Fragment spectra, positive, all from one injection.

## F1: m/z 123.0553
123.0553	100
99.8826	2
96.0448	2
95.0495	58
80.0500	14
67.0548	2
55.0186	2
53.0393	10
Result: Composition C6H7N2O+; not identified further. Retention 1.4 min.

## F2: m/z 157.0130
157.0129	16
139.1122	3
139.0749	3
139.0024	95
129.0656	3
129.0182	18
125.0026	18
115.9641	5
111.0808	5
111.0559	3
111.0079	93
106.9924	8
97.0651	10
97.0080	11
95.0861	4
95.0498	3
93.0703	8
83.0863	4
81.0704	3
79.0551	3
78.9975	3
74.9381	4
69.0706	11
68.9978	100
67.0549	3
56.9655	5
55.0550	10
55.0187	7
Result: Likely formula C6H4O5 ([M+H]+, ion C6H5O5+). (p = 0.84). Retention 1.4 min.
Assigned peaks: 157.0129: precursor | 129.0182: C5H5O4+ (loss of CO) | 111.0079: C5H3O3+ (loss of CH2O2) | 68.9978: C3HO2+ (loss of C3H4O3) | 55.0187: C3H3O+
Structure candidates for C6H4O5 [M+H]+, most likely first: 2-hydroxy-6-oxopyran-4-carboxylic acid, O=C(O)c1cc(O)oc(=O)c1 (11%) | 2,5-Furandicarboxylic acid, O=C(O)c1ccc(C(=O)O)o1 (8%) | 4-hydroxy-6-oxopyran-3-carboxylic acid, O=C(O)c1coc(=O)cc1O (6%) | 4-hydroxy-6-oxopyran-2-carboxylic acid, O=C(O)c1cc(O)cc(=O)o1 (5%) | none of these (70%)

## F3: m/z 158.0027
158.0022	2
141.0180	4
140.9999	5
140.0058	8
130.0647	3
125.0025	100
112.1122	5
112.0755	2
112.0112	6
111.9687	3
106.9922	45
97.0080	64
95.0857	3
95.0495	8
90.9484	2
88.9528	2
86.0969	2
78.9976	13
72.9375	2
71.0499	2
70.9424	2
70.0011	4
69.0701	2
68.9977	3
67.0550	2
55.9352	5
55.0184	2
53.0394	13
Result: Formula: undetermined. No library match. Retention 1.4 min.

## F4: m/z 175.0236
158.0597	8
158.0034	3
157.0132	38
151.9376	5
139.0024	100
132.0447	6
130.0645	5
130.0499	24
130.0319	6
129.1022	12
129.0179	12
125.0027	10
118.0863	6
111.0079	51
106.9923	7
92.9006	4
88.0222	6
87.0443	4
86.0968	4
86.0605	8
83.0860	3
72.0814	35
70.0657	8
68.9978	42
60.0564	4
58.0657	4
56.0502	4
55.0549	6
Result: Neutral losses: H2O to 157.0132, 2 H2O to 139.0024, CH2O2 to 129.0179, CH2O2 + H2O to 111.0079. Formula: undetermined. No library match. Retention 1.5 min.

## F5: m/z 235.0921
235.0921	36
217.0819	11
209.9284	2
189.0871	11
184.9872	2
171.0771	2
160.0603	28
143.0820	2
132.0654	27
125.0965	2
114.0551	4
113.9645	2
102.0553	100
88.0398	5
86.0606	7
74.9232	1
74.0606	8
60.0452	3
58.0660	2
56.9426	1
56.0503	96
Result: Likely Ethylenediaminetriacetic acid, O=C(O)CNCCN(CC(=O)O)CC(=O)O (C8H14N2O6, [M+H]+). Likely class: Carboxylic acids and derivatives. (p = 0.71). Retention 1.5 min.
Assigned peaks: 235.0921: precursor | 217.0819: C8H13N2O5+ (loss of H2O) | 189.0871: C7H13N2O4+ (loss of CH2O2) | 160.0603: C6H10NO4+ from *CCN(CC(=O)O)CC(=O)O | 132.0654: C5H10NO3+ | 114.0551: C5H8NO2+ | 102.0553: C4H8NO2+ from *CCNCC(=O)O | 88.0398: C3H6NO2+ | 86.0606: C4H8NO+ | 74.0606: C3H8NO+ | 56.0503: C3H6N+
Structure candidates for C8H14N2O6 [M+H]+, most likely first: Ethylenediaminetriacetic acid, O=C(O)CNCCN(CC(=O)O)CC(=O)O (71%) | none of these (29%)

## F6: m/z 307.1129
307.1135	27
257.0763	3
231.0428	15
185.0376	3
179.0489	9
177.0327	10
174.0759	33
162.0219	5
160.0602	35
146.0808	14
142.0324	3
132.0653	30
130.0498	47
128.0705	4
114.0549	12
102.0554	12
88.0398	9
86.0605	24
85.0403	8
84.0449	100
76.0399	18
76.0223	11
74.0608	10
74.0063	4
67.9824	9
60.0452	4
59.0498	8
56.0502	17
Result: Likely formula C11H18N2O8 ([M+H]+, ion C11H19N2O8+). (p = 0.71). Retention 1.5 min.
Assigned peaks: 307.1135: precursor | 174.0759: C7H12NO4+ | 160.0602: C6H10NO4+ | 146.0808: C6H12NO3+ | 132.0653: C5H10NO3+ | 130.0498: C5H8NO3+ | 114.0549: C5H8NO2+ | 102.0554: C4H8NO2+ | 88.0398: C3H6NO2+ | 86.0605: C4H8NO+ | 85.0403: C3H5N2O+ | 84.0449: C4H6NO+ | 76.0399: C2H6NO2+ | 74.0608: C3H8NO+ | 60.0452: C2H6NO+ | 59.0498: C3H7O+ | 56.0502: C3H6N+
Structure candidates for C11H18N2O8 [M+H]+, most likely first: CC(CN(CC(=O)O)CC(=O)O)N(CC(=O)O)CC(=O)O (20%) | CC(C(=O)O)N(CCN(CC(=O)O)CC(=O)O)CC(=O)O (4%) | none of these (76%)

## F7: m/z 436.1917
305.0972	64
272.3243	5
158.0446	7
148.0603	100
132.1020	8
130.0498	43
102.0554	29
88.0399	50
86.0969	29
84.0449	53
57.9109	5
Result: Formula: undetermined. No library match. Retention 1.6 min.

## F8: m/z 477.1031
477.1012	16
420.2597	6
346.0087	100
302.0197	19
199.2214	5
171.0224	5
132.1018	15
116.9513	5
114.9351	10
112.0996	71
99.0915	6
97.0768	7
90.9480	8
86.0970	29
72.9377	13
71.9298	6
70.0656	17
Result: Likely iron adduct ion: FeC16H27N3O10+. (p = 0.51). Retention 1.6 min.

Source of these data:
Organism or sample type: Mus musculus domesticus
Acquired on: Q Exactive
Material: serum
Data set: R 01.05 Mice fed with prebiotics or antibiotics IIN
Keywords: Mice serum, antibiotics, prebiotics
